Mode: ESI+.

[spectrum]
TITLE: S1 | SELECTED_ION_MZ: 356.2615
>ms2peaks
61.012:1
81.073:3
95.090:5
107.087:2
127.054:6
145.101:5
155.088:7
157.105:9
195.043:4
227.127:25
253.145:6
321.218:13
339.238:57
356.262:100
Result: Neutral losses: NH3 to 339.238. Small ions: 145.101 C11H13+, 127.054 C10H7+. Formula: undetermined. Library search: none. Retention 79 s.

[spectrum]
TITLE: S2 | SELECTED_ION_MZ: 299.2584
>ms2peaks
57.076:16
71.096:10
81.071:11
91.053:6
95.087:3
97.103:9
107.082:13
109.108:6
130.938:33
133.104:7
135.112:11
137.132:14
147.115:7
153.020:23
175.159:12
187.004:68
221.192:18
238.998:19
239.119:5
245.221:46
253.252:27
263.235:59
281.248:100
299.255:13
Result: Neutral losses: H2O to 281.248. Small ions: 137.132 C10H17+, 81.071 C6H9+. Formula: undetermined. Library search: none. Retention 119 s.

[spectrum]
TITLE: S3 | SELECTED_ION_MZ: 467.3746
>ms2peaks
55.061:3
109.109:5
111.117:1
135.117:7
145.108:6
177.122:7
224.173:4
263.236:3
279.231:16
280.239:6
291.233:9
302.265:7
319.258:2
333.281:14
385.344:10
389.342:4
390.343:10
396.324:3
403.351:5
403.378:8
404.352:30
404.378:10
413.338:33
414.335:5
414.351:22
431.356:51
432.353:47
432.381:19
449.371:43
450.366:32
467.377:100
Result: Neutral losses: 2 H2O to 431.356. Small ions: 145.108 C5H13N4O+, 135.117 C10H15+. Formula: undetermined. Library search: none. Retention 137 s.

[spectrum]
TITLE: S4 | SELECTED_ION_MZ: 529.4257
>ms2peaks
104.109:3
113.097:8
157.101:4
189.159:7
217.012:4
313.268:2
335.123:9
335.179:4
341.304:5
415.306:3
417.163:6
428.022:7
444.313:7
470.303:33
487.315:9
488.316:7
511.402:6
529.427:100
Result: Small ions: 157.101 C12H13+, 113.097 C7H13O+. Formula: undetermined. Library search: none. Retention 142 s.

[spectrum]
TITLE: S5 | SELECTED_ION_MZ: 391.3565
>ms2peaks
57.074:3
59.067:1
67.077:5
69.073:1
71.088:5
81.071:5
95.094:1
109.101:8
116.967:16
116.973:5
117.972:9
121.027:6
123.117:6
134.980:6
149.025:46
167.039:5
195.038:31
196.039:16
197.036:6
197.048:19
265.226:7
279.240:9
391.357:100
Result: Small ions: 123.117 C9H15+, 109.101 C8H13+. Formula: undetermined. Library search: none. Retention 144 s.

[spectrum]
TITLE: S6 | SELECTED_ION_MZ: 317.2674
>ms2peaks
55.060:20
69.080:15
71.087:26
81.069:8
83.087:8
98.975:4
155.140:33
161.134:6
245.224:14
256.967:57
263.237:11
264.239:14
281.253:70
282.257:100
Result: Best ion formula, uncertain: C18H37O4+. This ion alone may not settle the call. Much of the strong signal is not assigned to this ion. Retention 179 s.

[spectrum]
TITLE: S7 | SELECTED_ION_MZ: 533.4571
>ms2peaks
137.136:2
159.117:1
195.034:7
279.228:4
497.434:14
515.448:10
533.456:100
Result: Neutral losses: H2O to 515.448. Small ions: 159.117 C12H15+. Formula: undetermined. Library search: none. Retention 205 s.

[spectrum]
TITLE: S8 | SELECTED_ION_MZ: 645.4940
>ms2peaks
184.073:44 <C5H15NO4P+>
195.036:3
450.977:2
627.363:4
645.499:100 <precursor>
Result: Tentatively the lipid SM 30:2;O2 (C35H69N2O6P, [M+H]+). Retention 226 s.

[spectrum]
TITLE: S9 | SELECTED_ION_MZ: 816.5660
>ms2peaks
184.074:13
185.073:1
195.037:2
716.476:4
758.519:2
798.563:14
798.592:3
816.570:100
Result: Best ion formula, uncertain: C44H81NO10P+. What was isolated is the M+2 isotope of that ion. Retention 231 s.

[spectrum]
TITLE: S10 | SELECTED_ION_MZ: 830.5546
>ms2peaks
184.073:21 <C5H15NO4P+>
239.101:1
341.268:2 <C20H37O4+>
354.123:1
374.248:1
541.380:3
605.404:2
642.386:1
644.423:4
647.454:1
647.504:1
651.402:1
662.346:1
674.441:1
684.459:4 <C37H67NO8P+>
685.469:21
686.479:1
693.380:1
714.472:5 <C38H69NO9P+>
718.404:1
718.422:1
730.451:2
730.474:1
769.480:1
770.490:1
772.554:9 <C42H79NO9P+>
772.592:2
774.452:1
774.482:1
800.531:1
813.605:1
827.869:1
830.550:100 <precursor>
Result: Best ion formula, uncertain: C44H81NO11P+. Retention 314 s.

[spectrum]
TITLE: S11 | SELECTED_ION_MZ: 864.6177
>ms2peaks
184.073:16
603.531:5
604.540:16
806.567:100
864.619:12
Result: Tentatively the lipid Hex2Cer 34:1;O2 (C46H87NO13, [M+H]+). What was isolated is the M+2 isotope of that ion. Retention 357 s.

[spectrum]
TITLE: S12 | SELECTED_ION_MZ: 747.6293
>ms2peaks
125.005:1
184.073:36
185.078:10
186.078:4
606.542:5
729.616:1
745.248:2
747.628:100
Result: Probably SM 37:1;O2, C42H85N2O6P, as [M+H]+. What was isolated is the M+2 isotope of that ion. Retention 411 s.

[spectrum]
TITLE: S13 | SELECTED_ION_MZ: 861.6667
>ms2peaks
184.073:42 <C5H15NO4P+>
253.109:3
678.553:10
744.592:6 <C42H83NO7P+>
744.623:1
781.685:5
802.539:5
834.579:6
861.670:100 <precursor>
Result: Best ion formula, uncertain: C47H94N2O9P+. Retention 420 s.

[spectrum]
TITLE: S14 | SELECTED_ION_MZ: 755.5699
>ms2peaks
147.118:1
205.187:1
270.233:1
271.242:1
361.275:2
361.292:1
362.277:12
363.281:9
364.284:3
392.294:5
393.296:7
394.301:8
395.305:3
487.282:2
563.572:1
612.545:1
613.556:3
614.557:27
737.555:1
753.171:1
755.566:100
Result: Neutral losses: C2H8NO4P to 614.557. Tentative formulas, best first: C42H80N2O7P+ 0.10. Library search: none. Retention 433 s.

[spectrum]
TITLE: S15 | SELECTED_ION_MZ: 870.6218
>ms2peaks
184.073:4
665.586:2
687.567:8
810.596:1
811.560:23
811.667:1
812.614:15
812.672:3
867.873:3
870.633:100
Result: Best ion formula, uncertain: C46H90NNaO10P+. This ion alone may not settle the call. Retention 447 s.

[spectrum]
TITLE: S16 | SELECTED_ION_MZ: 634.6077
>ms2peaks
248.235:6
250.252:4
252.267:4
262.251:33
264.267:13
265.274:7
280.263:8 <C18H34NO+>
282.279:4 <C18H36NO+>
354.379:3
586.609:7
598.588:7
604.608:8
616.601:100 <C41H78NO2+>
632.606:3
Result: Tentatively the lipid Cer 41:2;O2 (C41H79NO3, [M+H]+). This scan alone may not settle the call. Retention 503 s.

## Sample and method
Source given for the study: Homo sapiens/Rattus norvegicus
Method: QTOF positive mode
Data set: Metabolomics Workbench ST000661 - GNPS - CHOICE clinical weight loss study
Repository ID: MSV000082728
